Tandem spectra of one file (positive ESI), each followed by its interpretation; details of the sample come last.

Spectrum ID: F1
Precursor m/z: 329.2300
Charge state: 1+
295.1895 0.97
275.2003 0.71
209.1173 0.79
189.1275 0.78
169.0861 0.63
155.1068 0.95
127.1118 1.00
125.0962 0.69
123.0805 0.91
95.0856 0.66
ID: C18H33O5+; most likely C18H32O5 as [M+H]+. No structure assigned. Confidence 0.84. Elutes at 161 s.
Annotated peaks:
- m/z 95.0856 C7H11+
- m/z 127.1118 C8H15O+
- m/z 155.1068 C9H15O2+
- m/z 169.0861 C9H13O3+
- m/z 275.2003 C18H27O2+
- m/z 295.1895 C17H27O4+

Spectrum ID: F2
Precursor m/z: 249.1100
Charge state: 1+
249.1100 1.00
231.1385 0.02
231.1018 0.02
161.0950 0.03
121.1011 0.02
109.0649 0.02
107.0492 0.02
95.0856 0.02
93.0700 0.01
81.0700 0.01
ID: Tentative composition C12H18NaO4+. Confidence 0.60. Elutes at 162 s.
Annotated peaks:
- m/z 81.0700 C6H9+
- m/z 93.0700 C7H9+
- m/z 95.0856 C7H11+
- m/z 107.0492 C7H7O+
- m/z 109.0649 C7H9O+
- m/z 161.0950 C11H13O+
- m/z 249.1100 C12H18NaO4+ precursor

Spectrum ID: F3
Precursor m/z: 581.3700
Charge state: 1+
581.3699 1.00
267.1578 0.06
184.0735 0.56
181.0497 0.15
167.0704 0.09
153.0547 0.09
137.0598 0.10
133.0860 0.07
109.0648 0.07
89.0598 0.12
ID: By mass alone: 89.0598 C4H9O2+. Possible markers: 89.0598 (polyethylene glycol unit). Candidate ion formulas, none certain: C32H53O9+ 0.28. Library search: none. Elutes at 162 s.

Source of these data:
Sample origin: Homo sapiens
Instrument: Q Exactive
Extract: ethanol-water (9:1)
Material: arm skin swab
Time: day 4
Method: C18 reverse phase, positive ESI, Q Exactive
